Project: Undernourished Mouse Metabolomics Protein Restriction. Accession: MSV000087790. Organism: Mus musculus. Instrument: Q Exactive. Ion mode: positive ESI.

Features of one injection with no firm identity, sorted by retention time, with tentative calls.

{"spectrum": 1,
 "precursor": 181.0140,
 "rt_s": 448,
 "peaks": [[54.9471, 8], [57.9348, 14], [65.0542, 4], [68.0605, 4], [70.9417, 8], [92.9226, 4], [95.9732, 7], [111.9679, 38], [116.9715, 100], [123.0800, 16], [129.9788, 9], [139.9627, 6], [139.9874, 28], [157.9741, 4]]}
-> Reads as inorganic or metal-containing ion.

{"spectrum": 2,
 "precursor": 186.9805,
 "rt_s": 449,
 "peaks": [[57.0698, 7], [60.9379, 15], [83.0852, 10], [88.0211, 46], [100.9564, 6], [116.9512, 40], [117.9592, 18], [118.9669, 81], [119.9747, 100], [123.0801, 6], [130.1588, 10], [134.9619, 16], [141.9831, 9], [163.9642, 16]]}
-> Reads as inorganic or metal-containing ion.

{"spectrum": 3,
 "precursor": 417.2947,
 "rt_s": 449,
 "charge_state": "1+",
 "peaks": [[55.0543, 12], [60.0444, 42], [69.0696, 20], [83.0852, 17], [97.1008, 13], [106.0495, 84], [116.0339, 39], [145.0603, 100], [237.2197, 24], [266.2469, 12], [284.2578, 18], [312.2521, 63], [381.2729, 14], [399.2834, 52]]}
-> Ion C21H41N2O6+, likely [M+H]+ of C21H40N2O6; structure open. A better scan would help confirm this.
Structure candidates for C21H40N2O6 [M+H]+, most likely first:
  CCCCCCCCCCCCCC(O)CC(=O)NCC(=O)NC(CO)C(=O)O (in silico): 0.12
  CC(C)CCCCCCCCCCC(O)CC(=O)NCC(=O)NC(CO)C(=O)O (in silico): 0.05
  something else: 0.83
Fragment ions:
  55.0543 C4H7+
  60.0444 C2H6NO+
  69.0696 C5H9+
  83.0852 C6H11+
  97.1008 C7H13+
  106.0495 C3H8NO3+
  116.0339 C4H6NO3+
  145.0603 C5H9N2O3+
  237.2197 C16H29O+
  266.2469 C17H32NO+
  284.2578 C17H34NO2+
  312.2521 C18H34NO3+
  381.2729 C21H37N2O4+ (2 H2O lost)
  399.2834 C21H39N2O5+ (H2O lost)

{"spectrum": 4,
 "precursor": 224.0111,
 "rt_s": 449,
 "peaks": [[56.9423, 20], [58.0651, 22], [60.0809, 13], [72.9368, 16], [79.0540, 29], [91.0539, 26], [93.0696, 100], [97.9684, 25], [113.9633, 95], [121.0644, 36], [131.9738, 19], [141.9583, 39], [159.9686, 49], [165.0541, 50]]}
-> Reads as inorganic or metal-containing ion.

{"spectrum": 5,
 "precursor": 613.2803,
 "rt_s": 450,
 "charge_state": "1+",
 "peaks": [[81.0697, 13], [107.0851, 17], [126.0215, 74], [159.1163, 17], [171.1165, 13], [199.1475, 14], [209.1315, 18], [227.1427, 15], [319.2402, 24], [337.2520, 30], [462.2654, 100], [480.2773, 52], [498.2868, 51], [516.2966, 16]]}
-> [M+NH4]+ of C26H45NO10S2; a weak lead is 3-Sulfocholyltaurine, CC(CCC(=O)NCCS(=O)(=O)O)C1CCC2C3C(O)CC4CC(OS(=O)(=O)O)CCC4(C)C3CC(O)C12C or something close to it. Likely class: Steroids and steroid derivatives.
Structure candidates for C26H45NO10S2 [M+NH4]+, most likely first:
  3-Sulfocholyltaurine, CC(CCC(=O)NCCS(=O)(=O)O)C1CCC2C3C(O)CC4CC(OS(=O)(=O)O)CCC4(C)C3CC(O)C12C: 0.26
  CC(CCC(=O)NCCS(=O)(=O)O)C1CCC2C3C(OS(=O)(=O)O)CC4CC(O)CCC4(C)C3CC(O)C12C: 0.16
  something else: 0.58
Fragment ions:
  81.0697 C6H9+
  107.0851 C8H11+
  126.0215 C2H8NO3S+
  159.1163 C12H15+
  171.1165 C13H15+
  199.1475 C15H19+
  227.1427 C16H19O+
  516.2966 C26H46NO7S+ (H3NO3S lost)

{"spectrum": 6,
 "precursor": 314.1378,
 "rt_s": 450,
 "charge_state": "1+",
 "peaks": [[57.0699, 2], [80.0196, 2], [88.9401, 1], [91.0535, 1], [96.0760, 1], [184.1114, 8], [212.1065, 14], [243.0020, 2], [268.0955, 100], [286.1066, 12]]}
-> [M+H]+ of C18H19NO4; best candidate, uncertain: Coumarin 314, CCOC(=O)c1cc2cc3c4c(c2oc1=O)CCCN4CCC3. Likely class: Coumarins and derivatives.
Structure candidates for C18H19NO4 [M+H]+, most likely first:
  Coumarin 314, CCOC(=O)c1cc2cc3c4c(c2oc1=O)CCCN4CCC3: 0.52
  something else: 0.48
Fragment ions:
  184.1114 C13H14N+
  212.1065 C14H14NO+
  268.0955 C16H14NO3+ (C2H6O lost)
  286.1066 C16H16NO4+ (C2H4 lost)

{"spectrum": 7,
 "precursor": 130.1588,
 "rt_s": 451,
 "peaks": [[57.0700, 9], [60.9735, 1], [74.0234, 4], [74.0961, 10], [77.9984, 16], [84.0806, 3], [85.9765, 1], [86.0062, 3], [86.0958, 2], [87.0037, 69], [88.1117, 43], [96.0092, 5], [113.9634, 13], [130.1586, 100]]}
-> Ion formula C8H20N+; adduct and structure open.

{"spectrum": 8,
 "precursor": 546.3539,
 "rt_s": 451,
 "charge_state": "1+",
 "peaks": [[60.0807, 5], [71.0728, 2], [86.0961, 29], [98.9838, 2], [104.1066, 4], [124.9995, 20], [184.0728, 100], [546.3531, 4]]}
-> Ion C28H53NO7P+, likely [M+H]+ of C28H52NO7P; structure open. Likely class: Glycerophospholipids.
Fragment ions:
  60.0807 C3H10N+
  86.0961 C5H12N+
  124.9995 C2H6O4P+
  184.0728 C5H15NO4P+
  546.3531 C28H53NO7P+ precursor

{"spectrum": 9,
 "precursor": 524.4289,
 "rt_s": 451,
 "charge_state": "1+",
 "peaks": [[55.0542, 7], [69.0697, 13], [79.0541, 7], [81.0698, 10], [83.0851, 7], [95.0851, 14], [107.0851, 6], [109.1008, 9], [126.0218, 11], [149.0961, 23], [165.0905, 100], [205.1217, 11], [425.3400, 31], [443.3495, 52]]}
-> Ion C31H58NO5+, likely [M+NH4]+ of C31H54O5; structure open. Likely class: Prenol lipids.
Fragment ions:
  55.0542 C4H7+
  69.0697 C5H9+
  79.0541 C6H7+
  81.0698 C6H9+
  83.0851 C6H11+
  95.0851 C7H11+
  107.0851 C8H11+
  109.1008 C8H13+
  149.0961 C10H13O+
  165.0905 C10H13O2+
  205.1217 C13H17O2+
  425.3400 C29H45O2+ (C2H13NO3 lost)
  443.3495 C29H47O3+ (C2H11NO2 lost)

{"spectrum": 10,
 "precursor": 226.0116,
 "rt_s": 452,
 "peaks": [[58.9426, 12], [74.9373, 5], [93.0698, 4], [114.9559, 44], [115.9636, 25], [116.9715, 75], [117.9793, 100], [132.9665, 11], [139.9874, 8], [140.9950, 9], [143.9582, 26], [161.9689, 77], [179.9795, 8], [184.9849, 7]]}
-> Reads as inorganic or metal-containing ion.

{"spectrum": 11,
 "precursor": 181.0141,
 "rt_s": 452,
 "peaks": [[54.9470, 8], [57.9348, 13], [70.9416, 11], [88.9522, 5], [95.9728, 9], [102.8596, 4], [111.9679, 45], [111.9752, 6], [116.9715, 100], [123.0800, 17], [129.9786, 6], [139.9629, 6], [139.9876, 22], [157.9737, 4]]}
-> Reads as inorganic or metal-containing ion.

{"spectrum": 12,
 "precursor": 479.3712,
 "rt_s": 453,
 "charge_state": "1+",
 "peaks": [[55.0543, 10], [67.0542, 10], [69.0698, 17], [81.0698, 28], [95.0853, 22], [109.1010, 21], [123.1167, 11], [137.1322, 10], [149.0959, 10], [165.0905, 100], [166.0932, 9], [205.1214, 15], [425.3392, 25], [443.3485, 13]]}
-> [M+H]+ of C29H50O5; a weak lead is Cc1c(C)c2c(c(C)c1O)CCC(C)(CCCC(C)CCCC(C)(O)CCC(O)C(C)(C)O)O2 or something close to it. Likely class: Prenol lipids.
Structure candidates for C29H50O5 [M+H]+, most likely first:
  Cc1c(C)c2c(c(C)c1O)CCC(C)(CCCC(C)CCCC(C)(O)CCC(O)C(C)(C)O)O2: 0.12
  CCC(O)C(O)CCC(C)(O)CCCC(C)CCCC1(C)CCc2c(C)c(O)c(C)c(C)c2O1: 0.06
  Cc1c(C)c2c(c(C)c1O)CCC(C)(CCCC(CO)CCCC(CO)CCCC(C)CO)O2: 0.04
  something else: 0.78
Fragment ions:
  55.0543 C4H7+
  67.0542 C5H7+
  69.0698 C5H9+
  81.0698 C6H9+
  95.0853 C7H11+
  109.1010 C8H13+
  123.1167 C9H15+
  137.1322 C10H17+
  149.0959 C10H13O+
  165.0905 C10H13O2+
  205.1214 C13H17O2+
  425.3392 C29H45O2+ (3 H2O lost)
  443.3485 C29H47O3+ (2 H2O lost)

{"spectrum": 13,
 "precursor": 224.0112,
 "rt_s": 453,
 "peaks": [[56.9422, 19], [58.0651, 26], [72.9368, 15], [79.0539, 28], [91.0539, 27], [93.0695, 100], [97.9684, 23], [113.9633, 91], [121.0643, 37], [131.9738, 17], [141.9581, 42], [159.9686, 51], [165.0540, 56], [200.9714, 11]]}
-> Reads as inorganic or metal-containing ion.

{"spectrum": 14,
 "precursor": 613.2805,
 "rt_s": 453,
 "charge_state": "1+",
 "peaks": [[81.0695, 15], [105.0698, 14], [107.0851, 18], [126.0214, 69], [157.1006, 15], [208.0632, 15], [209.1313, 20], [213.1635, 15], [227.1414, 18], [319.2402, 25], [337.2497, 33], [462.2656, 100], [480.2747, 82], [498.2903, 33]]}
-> [M+NH4]+ of C26H45NO10S2; a weak lead is 3-Sulfocholyltaurine, CC(CCC(=O)NCCS(=O)(=O)O)C1CCC2C3C(O)CC4CC(OS(=O)(=O)O)CCC4(C)C3CC(O)C12C or something close to it. Likely class: Steroids and steroid derivatives.
Structure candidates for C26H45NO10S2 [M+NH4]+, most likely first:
  3-Sulfocholyltaurine, CC(CCC(=O)NCCS(=O)(=O)O)C1CCC2C3C(O)CC4CC(OS(=O)(=O)O)CCC4(C)C3CC(O)C12C: 0.26
  CC(CCC(=O)NCCS(=O)(=O)O)C1CCC2C3C(OS(=O)(=O)O)CC4CC(O)CCC4(C)C3CC(O)C12C: 0.16
  something else: 0.58
Fragment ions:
  81.0695 C6H9+
  105.0698 C8H9+
  107.0851 C8H11+
  126.0214 C2H8NO3S+
  157.1006 C12H13+
  208.0632 C7H14NO4S+
  213.1635 C16H21+
  498.2903 C23H48NO6S2+

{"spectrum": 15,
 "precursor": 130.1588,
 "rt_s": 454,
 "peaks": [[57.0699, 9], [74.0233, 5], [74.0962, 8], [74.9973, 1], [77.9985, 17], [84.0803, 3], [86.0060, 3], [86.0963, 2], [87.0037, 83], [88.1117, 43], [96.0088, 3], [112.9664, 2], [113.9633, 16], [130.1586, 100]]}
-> Ion formula C8H20N+; adduct and structure open.

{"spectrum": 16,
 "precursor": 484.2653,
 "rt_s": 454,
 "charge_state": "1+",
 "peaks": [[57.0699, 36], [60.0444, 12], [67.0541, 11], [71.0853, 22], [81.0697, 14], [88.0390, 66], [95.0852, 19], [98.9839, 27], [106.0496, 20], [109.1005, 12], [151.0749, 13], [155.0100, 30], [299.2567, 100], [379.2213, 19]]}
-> Probably LPS 15:0, C21H42NO9P, as [M+H]+. A better scan would help confirm this.
Fragment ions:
  57.0699 C4H9+
  60.0444 C2H6NO+
  67.0541 C5H7+
  71.0853 C5H11+
  81.0697 C6H9+
  88.0390 C3H6NO2+
  95.0852 C7H11+
  98.9839 H4O4P+
  106.0496 C3H8NO3+
  109.1005 C8H13+
  151.0749 C9H11O2+
  155.0100 C3H8O5P+
  299.2567 C18H35O3+
  379.2213 C18H36O6P+

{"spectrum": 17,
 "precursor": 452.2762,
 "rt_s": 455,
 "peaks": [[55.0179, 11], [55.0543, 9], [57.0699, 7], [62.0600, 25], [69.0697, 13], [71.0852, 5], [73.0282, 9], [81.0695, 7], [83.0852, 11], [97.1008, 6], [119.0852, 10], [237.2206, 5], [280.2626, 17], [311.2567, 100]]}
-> Ion C21H43NO7P+, likely [M+H]+ of C21H42NO7P; structure open. Likely class: Glycerophospholipids. A better scan would help confirm this.
Fragment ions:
  55.0179 C3H3O+
  55.0543 C4H7+
  57.0699 C4H9+
  62.0600 C2H8NO+
  69.0697 C5H9+
  71.0852 C5H11+
  73.0282 C3H5O2+
  81.0695 C6H9+
  83.0852 C6H11+
  97.1008 C7H13+
  119.0852 C9H11+
  237.2206 C16H29O+
  280.2626 C18H34NO+
  311.2567 C19H35O3+

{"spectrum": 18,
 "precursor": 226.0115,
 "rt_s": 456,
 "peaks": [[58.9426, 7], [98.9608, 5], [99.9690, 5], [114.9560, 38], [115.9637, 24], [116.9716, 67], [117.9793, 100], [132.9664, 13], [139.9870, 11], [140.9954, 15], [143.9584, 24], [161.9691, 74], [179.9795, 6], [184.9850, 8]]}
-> Reads as inorganic or metal-containing ion.

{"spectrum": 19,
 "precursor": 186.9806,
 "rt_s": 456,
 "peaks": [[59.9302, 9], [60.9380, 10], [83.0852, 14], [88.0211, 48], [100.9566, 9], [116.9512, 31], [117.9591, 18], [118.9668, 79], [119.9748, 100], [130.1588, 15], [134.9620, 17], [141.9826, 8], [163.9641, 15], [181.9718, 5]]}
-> Reads as inorganic or metal-containing ion.

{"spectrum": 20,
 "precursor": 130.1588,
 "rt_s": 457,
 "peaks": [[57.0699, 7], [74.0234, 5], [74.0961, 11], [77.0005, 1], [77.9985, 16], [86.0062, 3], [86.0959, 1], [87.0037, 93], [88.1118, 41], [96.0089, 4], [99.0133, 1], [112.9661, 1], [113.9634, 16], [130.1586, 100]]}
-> Ion formula C8H20N+; adduct and structure open.

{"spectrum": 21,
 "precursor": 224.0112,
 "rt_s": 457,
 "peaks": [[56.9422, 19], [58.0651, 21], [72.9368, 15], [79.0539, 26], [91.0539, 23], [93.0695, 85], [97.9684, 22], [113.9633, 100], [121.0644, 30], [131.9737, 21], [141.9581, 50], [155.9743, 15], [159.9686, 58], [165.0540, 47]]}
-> Reads as inorganic or metal-containing ion.

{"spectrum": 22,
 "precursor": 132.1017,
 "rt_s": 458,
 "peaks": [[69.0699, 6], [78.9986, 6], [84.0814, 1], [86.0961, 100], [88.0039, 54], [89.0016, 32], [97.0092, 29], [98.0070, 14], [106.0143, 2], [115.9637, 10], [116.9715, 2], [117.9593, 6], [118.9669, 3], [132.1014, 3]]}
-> Ion C6H14NO2+, likely [M+H]+ of C6H13NO2; structure open. Much of the strong signal is not assigned to this ion.

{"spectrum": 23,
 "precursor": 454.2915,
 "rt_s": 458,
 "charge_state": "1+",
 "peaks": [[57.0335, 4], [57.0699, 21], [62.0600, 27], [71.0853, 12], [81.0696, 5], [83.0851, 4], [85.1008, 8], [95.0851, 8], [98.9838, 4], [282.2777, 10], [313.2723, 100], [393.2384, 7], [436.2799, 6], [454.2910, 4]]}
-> Probably LPE 16:0, C21H44NO7P, as [M+H]+. A better scan would help confirm this.
Fragment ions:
  57.0335 C3H5O+
  57.0699 C4H9+
  62.0600 C2H8NO+
  71.0853 C5H11+
  81.0696 C6H9+
  85.1008 C6H13+
  95.0851 C7H11+
  98.9838 H4O4P+
  282.2777 C18H36NO+
  313.2723 C19H37O3+
  393.2384 C19H38O6P+ (C2H7NO lost)
  436.2799 C21H43NO6P+ (H2O lost)
  454.2910 C21H45NO7P+ precursor

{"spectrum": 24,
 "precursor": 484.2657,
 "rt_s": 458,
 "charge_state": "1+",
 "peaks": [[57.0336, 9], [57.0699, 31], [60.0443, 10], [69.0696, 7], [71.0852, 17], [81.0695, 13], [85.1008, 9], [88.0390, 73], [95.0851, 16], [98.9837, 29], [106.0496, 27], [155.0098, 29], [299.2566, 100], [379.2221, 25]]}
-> A weak lead: LPS 15:0, C21H42NO9P, [M+H]+. A better scan would help confirm this.
Fragment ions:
  57.0336 C3H5O+
  57.0699 C4H9+
  60.0443 C2H6NO+
  69.0696 C5H9+
  71.0852 C5H11+
  81.0695 C6H9+
  85.1008 C6H13+
  88.0390 C3H6NO2+
  95.0851 C7H11+
  98.9837 H4O4P+
  106.0496 C3H8NO3+
  155.0098 C3H8O5P+
  299.2566 C18H35O3+
  379.2221 C18H36O6P+

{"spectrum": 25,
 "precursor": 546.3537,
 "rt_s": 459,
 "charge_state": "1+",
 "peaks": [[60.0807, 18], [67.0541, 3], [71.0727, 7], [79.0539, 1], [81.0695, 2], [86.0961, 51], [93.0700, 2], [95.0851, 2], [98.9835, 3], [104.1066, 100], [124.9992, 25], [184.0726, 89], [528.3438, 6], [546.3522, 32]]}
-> A weak lead: LPC 18:0, C26H54NO7P, [M+Na]+. A better scan would help confirm this.
Fragment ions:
  60.0807 C3H10N+
  86.0961 C5H12N+
  104.1066 C5H14NO+
  528.3438 C26H52NNaO6P+ (H2O lost)
  546.3522 C26H54NNaO7P+ precursor

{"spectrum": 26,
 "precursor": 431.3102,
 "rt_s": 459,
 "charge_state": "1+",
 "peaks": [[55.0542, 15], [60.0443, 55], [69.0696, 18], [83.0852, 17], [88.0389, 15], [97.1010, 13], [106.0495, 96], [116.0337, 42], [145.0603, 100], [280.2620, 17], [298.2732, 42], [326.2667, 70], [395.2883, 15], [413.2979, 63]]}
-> Ion C22H43N2O6+, likely [M+H]+ of C22H42N2O6; structure open. Likely class: Carboxylic acids and derivatives. A better scan would help confirm this.
Structure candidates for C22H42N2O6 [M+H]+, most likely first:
  N-3-hydroxy-13-methyl-hexadecanoyl glycyl-serine, CC(C)CCCCCCCCCCCC(O)CC(=O)NCC(=O)NC(CO)C(=O)O: 0.17
  CCCCCCCCCCCCCCC(O)CC(=O)NCC(=O)NC(CO)C(=O)O (in silico): 0.04
  something else: 0.79
Fragment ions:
  55.0542 C4H7+
  60.0443 C2H6NO+
  69.0696 C5H9+
  83.0852 C6H11+
  88.0389 C3H6NO2+
  97.1010 C7H13+
  106.0495 C3H8NO3+
  116.0337 C4H6NO3+
  145.0603 C5H9N2O3+
  280.2620 C18H34NO+
  298.2732 C18H36NO2+
  326.2667 C19H36NO3+
  395.2883 C22H39N2O4+ (2 H2O lost)
  413.2979 C22H41N2O5+ (H2O lost)

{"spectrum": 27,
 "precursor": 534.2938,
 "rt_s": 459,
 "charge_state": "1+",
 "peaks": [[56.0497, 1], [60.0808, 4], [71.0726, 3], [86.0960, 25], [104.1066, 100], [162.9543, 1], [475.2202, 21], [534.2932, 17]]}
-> A weak lead: LPC 16:0, C24H50NO7P, [M+K]+. A better scan would help confirm this.
Fragment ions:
  86.0960 C5H12N+
  104.1066 C5H14NO+
  475.2202 C21H41KO7P+ (C3H9N lost)
  534.2932 C24H50KNO7P+ precursor

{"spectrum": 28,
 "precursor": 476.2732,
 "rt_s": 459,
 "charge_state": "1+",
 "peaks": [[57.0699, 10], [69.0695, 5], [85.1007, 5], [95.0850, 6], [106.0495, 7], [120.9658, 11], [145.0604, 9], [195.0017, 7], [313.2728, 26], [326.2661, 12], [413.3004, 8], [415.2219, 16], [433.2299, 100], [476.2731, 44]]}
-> Probably LPE 16:0, C21H44NO7P, as [M+Na]+. Another ion of the same compound would help confirm this.
Fragment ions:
  57.0699 C4H9+
  69.0695 C5H9+
  85.1007 C6H13+
  106.0495 C3H8NO3+
  313.2728 C19H37O3+
  415.2219 C19H37NaO6P+ (C2H7NO lost)
  433.2299 C19H39NaO7P+ (C2H5N lost)
  476.2731 C21H44NNaO7P+ precursor

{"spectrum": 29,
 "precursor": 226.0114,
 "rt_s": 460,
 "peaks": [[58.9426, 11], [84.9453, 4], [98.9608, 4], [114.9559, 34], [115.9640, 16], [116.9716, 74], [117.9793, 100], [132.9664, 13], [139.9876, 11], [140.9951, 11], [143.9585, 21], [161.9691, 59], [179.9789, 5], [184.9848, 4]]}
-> Reads as inorganic or metal-containing ion.
